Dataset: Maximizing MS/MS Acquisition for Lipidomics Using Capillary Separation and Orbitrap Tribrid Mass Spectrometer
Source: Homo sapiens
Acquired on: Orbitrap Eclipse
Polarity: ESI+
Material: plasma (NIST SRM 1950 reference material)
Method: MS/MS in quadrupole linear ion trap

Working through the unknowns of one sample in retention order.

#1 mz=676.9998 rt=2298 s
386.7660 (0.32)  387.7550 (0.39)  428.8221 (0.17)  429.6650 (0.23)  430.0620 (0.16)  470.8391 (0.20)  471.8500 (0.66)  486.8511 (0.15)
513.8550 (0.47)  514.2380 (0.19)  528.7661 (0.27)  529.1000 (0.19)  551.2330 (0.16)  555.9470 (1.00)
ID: Reads as inorganic or metal-containing ion.

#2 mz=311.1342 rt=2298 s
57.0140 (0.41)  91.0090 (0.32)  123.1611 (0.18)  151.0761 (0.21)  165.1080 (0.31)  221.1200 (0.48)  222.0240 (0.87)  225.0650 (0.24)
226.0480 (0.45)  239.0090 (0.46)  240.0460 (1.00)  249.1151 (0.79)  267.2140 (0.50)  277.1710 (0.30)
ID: Reads as siloxane background ion. A better scan would help confirm this.

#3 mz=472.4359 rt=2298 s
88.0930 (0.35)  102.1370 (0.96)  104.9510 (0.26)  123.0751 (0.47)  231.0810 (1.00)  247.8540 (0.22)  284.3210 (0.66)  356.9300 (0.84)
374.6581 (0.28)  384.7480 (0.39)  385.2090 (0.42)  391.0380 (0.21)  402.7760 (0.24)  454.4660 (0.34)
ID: Tentative composition C28H58NO4+. Much of the strong signal is not assigned to this ion.

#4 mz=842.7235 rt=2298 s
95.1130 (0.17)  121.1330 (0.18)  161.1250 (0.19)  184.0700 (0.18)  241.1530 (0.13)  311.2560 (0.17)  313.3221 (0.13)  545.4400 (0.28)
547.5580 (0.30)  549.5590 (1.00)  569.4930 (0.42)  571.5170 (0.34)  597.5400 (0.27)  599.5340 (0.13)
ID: Composition C53H96NO6+; not identified further.

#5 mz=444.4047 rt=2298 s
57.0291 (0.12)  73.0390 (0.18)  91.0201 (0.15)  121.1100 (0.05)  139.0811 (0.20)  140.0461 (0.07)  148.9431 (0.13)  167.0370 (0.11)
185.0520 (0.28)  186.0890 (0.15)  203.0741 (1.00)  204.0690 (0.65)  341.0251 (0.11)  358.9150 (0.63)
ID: Composition C26H54NO4+; not identified further. A better scan would help confirm this. Much of the strong signal is not assigned to this ion.

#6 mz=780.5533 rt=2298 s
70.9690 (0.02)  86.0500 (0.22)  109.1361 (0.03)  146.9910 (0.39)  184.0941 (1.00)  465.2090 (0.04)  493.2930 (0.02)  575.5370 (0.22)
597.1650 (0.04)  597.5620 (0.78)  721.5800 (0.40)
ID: Composition C42H80NNaO8P+; not identified further. Another ion of the same compound would help confirm this.

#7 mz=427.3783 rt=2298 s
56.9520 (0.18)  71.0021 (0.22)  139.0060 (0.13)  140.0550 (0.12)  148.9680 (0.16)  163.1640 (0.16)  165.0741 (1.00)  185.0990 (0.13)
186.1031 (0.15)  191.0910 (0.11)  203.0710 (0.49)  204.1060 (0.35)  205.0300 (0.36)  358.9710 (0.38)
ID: Tentative composition C26H51O4+. A better scan would help confirm this. Much of the strong signal is not assigned to this ion.

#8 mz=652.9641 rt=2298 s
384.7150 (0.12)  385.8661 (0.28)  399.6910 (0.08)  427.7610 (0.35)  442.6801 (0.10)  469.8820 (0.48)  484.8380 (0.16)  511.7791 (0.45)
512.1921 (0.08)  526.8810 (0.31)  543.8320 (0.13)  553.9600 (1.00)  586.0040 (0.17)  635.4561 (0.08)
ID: Reads as inorganic or metal-containing ion.

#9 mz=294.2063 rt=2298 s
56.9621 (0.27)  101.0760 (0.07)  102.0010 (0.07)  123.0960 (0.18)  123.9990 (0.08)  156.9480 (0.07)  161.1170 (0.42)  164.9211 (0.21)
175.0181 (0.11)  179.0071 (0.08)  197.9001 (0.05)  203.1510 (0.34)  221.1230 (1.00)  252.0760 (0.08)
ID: Tentative composition C17H28NO3+. Much of the strong signal is not assigned to this ion.

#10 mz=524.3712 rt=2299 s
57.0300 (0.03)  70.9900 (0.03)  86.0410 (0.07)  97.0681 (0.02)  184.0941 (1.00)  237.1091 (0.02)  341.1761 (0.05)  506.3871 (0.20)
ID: Composition C26H55NO7P+; not identified further. A better scan would help confirm this.

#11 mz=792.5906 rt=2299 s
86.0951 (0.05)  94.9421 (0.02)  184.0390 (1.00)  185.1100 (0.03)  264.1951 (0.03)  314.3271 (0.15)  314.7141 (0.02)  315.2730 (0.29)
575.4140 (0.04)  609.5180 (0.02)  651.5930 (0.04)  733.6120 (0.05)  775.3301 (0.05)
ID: Probably PC 38:4, C46H84NO8P, as [M+H-H2O]+.
Annotated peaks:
- m/z 184.0390 C11H6NO2+

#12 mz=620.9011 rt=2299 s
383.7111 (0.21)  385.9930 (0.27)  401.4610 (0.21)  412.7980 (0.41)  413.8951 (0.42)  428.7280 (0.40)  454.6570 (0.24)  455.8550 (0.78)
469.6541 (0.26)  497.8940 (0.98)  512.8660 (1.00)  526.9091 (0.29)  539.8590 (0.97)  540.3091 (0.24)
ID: Reads as inorganic or metal-containing ion.

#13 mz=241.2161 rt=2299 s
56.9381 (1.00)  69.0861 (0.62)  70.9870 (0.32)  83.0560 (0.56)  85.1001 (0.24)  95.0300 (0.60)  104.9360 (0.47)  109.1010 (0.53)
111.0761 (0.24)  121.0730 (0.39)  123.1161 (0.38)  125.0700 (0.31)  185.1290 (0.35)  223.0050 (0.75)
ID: Tentative composition C15H29O2+. Much of the strong signal is not assigned to this ion.

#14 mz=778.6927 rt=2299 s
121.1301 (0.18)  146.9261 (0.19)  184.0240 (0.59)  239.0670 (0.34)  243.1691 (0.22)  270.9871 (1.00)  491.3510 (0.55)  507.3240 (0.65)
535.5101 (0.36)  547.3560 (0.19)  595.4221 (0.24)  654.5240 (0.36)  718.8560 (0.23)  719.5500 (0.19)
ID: Tentative composition C48H92NO6+. A better scan would help confirm this. Much of the strong signal is not assigned to this ion.

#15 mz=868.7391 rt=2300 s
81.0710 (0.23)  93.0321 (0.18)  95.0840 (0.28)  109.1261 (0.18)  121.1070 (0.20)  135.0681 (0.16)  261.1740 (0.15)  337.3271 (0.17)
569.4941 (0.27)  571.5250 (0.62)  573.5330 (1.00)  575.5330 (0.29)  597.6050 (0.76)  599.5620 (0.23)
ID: Composition C55H98NO6+; not identified further.

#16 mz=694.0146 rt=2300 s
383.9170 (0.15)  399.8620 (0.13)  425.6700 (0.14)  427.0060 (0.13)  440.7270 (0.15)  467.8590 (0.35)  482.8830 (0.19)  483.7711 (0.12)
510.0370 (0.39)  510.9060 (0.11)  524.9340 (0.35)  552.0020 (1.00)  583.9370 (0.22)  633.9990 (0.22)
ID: Reads as inorganic or metal-containing ion.

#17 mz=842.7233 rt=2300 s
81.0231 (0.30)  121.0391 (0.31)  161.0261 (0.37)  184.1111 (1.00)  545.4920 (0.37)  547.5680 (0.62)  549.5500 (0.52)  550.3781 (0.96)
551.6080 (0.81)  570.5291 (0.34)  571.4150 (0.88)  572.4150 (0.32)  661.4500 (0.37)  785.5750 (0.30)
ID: Composition C53H96NO6+; not identified further. Much of the strong signal is not assigned to this ion.

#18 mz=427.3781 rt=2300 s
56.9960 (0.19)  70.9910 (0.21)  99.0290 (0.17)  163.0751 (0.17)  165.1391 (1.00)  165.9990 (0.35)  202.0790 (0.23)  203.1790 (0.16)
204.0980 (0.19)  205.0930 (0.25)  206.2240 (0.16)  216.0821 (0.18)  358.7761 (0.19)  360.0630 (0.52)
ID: Tentative composition C26H51O4+. A better scan would help confirm this. Much of the strong signal is not assigned to this ion.

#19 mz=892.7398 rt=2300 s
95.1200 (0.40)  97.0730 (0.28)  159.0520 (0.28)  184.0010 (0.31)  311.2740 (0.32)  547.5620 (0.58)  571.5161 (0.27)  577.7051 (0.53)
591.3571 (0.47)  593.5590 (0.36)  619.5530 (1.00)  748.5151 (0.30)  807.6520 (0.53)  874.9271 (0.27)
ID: Tentative composition C57H98NO6+.

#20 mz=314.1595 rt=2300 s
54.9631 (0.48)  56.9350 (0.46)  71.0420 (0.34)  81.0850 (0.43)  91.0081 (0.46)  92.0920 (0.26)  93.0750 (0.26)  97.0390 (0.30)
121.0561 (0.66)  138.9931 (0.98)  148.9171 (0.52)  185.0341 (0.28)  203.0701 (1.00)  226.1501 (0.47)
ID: Tentative composition C15H24NO6+. Much of the strong signal is not assigned to this ion.

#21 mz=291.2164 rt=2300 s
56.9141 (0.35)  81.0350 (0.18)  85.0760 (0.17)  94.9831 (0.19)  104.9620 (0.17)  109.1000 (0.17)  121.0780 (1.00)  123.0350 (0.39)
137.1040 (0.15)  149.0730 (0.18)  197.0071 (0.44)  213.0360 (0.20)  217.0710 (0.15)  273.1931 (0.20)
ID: No annotation.

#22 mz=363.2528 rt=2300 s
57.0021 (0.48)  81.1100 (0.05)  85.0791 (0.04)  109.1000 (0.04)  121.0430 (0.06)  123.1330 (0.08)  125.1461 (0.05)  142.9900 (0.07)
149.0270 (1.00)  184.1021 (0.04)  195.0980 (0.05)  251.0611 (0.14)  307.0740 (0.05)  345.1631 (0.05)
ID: Tentative composition C22H35O4+. Much of the strong signal is not assigned to this ion.

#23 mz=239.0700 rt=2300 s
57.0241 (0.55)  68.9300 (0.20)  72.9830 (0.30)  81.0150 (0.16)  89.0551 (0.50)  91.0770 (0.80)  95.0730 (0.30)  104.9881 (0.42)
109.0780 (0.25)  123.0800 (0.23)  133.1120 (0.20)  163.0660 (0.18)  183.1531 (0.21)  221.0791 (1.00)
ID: Unknown.

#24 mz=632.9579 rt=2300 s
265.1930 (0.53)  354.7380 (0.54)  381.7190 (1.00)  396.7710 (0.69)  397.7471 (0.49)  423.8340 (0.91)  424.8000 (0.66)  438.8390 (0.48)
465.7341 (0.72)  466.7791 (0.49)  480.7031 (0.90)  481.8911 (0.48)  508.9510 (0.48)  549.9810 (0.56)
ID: Reads as inorganic or metal-containing ion.

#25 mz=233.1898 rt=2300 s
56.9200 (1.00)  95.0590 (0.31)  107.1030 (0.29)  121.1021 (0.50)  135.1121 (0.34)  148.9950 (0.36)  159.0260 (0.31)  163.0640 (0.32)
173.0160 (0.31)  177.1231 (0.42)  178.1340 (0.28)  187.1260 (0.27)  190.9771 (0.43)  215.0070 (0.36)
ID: C16H25O+; most likely C16H24O as [M+H]+. No structure assigned. Much of the strong signal is not assigned to this ion.

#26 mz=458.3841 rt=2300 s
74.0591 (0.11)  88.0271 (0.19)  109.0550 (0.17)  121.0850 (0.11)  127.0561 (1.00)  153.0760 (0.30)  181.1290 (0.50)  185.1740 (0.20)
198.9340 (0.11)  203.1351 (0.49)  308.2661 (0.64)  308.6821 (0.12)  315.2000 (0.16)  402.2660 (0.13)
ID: No annotation.

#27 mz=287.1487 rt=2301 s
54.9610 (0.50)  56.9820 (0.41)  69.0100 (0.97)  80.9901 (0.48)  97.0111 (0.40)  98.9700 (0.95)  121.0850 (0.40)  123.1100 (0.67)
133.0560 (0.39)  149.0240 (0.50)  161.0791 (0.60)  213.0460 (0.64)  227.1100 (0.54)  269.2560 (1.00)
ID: Not annotated.

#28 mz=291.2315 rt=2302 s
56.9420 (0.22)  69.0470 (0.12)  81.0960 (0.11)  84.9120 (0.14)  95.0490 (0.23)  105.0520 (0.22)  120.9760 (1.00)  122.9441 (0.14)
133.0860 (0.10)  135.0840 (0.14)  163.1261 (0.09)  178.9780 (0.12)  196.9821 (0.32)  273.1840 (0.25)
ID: Tentative composition C19H31O2+. A better scan would help confirm this. Much of the strong signal is not assigned to this ion.

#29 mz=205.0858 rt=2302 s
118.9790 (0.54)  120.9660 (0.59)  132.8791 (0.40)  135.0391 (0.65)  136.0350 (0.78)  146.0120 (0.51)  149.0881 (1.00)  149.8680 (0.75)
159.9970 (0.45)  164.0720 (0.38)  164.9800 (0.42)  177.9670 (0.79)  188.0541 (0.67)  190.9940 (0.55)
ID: Losses from the precursor: C3H9N to 146.0120.
